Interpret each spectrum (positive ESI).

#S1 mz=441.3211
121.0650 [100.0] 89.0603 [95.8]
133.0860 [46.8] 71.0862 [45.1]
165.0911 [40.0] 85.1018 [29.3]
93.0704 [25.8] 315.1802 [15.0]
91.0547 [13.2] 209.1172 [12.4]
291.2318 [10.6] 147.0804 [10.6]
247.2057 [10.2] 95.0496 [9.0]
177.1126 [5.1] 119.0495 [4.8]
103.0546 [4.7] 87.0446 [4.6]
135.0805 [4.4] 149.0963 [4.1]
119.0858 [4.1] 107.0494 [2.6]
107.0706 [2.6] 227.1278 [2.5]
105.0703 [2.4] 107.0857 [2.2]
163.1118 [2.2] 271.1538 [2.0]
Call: [M+H]+ of C25H44O6; a weak lead is CCCCCCCCCc1ccc(OCCOCCOCCOCCOCCO)cc1 or something close to it. Likely class: Benzene and substituted derivatives. RT = 774 s.
Peak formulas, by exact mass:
- 71.0862 C5H11+
- 85.1018 C6H13+
- 87.0446 C4H7O2+
- 91.0547 C7H7+
- 93.0704 C7H9+
- 95.0496 C6H7O+
- 103.0546 C8H7+
- 119.0495 C8H7O+
- 119.0858 C9H11+
- 121.0650 C8H9O+
- 135.0805 C9H11O+
- 147.0804 C10H11O+
- 149.0963 C10H13O+
- 165.0911 C10H13O2+
- 209.1172 C12H17O3+
- 247.2057 C17H27O+
- 291.2318 C19H31O2+
- 315.1802 C16H27O6+
Possible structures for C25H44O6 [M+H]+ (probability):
- CCCCCCC(C)(C)c1ccc(OCCOCCOCCOCCOCCO)cc1 (0.23)
- CCCCCCCCCc1ccc(OCCOCCOCCOCCOCCO)cc1 (0.22)
- other (0.55)

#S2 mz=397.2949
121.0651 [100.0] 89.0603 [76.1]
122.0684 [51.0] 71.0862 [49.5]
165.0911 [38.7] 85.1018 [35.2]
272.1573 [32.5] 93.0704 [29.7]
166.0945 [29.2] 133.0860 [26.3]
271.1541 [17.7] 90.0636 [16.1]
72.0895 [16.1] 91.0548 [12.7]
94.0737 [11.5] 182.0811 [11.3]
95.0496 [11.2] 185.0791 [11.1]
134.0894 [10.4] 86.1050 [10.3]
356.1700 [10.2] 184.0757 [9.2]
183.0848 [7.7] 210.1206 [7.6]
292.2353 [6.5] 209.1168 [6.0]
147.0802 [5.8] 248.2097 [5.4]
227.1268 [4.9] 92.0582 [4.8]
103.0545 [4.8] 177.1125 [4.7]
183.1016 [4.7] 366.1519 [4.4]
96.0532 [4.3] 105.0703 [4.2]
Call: [M+H]+ of C23H40O5; a weak lead is nonoxynol 4, CCCCCCCCCc1ccc(OCCOCCOCCOCCO)cc1 or something close to it. RT = 777 s.
Peak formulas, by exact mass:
- 71.0862 C5H11+
- 85.1018 C6H13+
- 91.0548 C7H7+
- 93.0704 C7H9+
- 95.0496 C6H7O+
- 103.0545 C8H7+
- 105.0703 C8H9+
- 121.0651 C8H9O+
- 147.0802 C10H11O+
- 165.0911 C10H13O2+
- 183.1016 C10H15O3+
- 209.1168 C12H17O3+
- 271.1541 C14H23O5+
Possible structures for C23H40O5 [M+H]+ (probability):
- nonoxynol 4, CCCCCCCCCc1ccc(OCCOCCOCCOCCO)cc1 (0.28)
- CCCCCCC(C)(C)c1ccc(OCCOCCOCCOCCO)cc1 (0.09)
- other (0.63)

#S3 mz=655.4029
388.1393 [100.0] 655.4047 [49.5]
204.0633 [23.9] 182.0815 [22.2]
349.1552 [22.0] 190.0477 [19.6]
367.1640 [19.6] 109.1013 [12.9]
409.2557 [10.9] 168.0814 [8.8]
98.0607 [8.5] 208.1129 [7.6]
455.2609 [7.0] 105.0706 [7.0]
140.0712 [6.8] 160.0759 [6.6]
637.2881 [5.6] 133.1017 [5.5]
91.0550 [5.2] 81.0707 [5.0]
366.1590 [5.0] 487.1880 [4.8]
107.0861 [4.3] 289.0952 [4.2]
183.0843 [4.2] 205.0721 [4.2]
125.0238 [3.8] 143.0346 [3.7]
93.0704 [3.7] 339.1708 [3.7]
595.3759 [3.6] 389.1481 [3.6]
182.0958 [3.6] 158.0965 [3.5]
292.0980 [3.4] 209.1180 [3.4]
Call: Ion formula C33H60NaO11+; adduct and structure open. A better scan would help confirm this. RT = 783 s

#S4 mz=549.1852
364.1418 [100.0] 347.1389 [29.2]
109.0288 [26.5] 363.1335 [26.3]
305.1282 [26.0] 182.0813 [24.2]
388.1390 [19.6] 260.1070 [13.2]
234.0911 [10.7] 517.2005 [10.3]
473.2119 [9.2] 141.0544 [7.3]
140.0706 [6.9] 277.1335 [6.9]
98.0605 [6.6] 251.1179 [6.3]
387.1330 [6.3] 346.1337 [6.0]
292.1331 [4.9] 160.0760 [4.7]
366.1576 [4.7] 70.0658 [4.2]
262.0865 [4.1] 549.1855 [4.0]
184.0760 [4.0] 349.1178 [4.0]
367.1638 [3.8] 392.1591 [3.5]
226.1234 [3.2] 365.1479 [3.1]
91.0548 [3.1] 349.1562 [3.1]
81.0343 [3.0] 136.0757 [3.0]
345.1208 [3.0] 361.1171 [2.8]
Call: Small ions: 140.0706 C7H10NO2+, 109.0288 C6H5O2+, 98.0605 C5H8NO+. RT = 785 s

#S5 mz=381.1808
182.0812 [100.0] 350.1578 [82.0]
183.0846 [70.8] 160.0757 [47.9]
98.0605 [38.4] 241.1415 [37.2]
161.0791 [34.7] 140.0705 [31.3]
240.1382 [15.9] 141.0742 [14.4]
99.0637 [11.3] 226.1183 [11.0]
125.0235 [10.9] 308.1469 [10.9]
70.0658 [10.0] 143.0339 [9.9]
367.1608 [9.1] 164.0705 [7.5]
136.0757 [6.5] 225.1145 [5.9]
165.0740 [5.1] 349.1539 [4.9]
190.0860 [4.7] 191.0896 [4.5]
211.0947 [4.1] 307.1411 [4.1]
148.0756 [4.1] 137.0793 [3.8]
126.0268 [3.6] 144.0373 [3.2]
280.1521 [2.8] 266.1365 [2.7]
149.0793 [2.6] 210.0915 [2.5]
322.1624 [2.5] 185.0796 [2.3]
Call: Best ion formula, uncertain: C22H25N2O4+. RT = 791 s

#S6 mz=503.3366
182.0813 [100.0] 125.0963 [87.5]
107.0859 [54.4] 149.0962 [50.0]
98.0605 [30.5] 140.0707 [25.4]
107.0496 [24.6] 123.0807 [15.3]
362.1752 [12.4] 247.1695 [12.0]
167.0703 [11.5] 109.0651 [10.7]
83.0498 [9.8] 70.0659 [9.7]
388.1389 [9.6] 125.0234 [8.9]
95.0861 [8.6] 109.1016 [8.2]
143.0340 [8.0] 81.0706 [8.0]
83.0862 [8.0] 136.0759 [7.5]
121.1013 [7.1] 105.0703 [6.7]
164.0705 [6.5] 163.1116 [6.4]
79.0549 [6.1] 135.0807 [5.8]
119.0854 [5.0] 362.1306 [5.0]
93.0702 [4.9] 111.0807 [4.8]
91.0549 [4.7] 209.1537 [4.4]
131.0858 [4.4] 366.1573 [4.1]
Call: Ion formula C30H47O6+; adduct and structure open. A better scan would help confirm this. RT = 794 s.
Peak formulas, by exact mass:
- 79.0549 C6H7+
- 81.0706 C6H9+
- 83.0498 C5H7O+
- 83.0862 C6H11+
- 91.0549 C7H7+
- 93.0702 C7H9+
- 95.0861 C7H11+
- 105.0703 C8H9+
- 107.0496 C7H7O+
- 107.0859 C8H11+
- 109.0651 C7H9O+
- 109.1016 C8H13+
- 111.0807 C7H11O+
- 119.0854 C9H11+
- 121.1013 C9H13+
- 123.0807 C8H11O+
- 125.0234 C6H5O3+
- 125.0963 C8H13O+
- 131.0858 C10H11+
- 135.0807 C9H11O+
- 143.0340 C6H7O4+
- 149.0962 C10H13O+
- 163.1116 C11H15O+
- 167.0703 C9H11O3+
- 209.1537 C13H21O2+
- 247.1695 C16H23O2+

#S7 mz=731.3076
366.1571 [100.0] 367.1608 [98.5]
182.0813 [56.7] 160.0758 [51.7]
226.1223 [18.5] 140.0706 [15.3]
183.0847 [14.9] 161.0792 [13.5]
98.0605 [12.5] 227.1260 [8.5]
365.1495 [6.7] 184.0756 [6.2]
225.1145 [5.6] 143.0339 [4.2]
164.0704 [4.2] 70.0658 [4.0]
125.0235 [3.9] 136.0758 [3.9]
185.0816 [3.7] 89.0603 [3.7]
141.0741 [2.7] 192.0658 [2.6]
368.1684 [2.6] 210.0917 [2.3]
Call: Possibly a dimer of the ion at 366.1571. Small ions: 160.0758 C10H10NO+, 140.0706 C7H10NO2+, 98.0605 C5H8NO+. RT = 797 s

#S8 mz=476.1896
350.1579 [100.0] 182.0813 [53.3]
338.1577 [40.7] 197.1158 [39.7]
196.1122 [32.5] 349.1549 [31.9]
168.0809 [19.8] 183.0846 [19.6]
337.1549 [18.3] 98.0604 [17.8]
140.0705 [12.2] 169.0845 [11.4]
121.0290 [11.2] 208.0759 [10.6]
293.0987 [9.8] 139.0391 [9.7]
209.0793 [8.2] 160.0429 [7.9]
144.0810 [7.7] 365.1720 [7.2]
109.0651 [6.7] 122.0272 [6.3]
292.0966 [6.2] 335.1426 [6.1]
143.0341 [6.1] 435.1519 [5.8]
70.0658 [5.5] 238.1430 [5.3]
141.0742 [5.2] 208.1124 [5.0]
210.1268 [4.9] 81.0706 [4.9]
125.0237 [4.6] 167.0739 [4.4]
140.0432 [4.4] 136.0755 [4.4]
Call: Small ions: 144.0810 C10H10N+, 143.0341 C6H7O4+, 140.0705 C7H10NO2+, 139.0391 C7H7O3+, 109.0651 C7H9O+, 98.0604 C5H8NO+. RT = 797 s

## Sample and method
Organism listed for the study: Streptomyces
Mass spectrometer: Q Exactive
Sample: genotype: wild type; extract: methanol
Dataset: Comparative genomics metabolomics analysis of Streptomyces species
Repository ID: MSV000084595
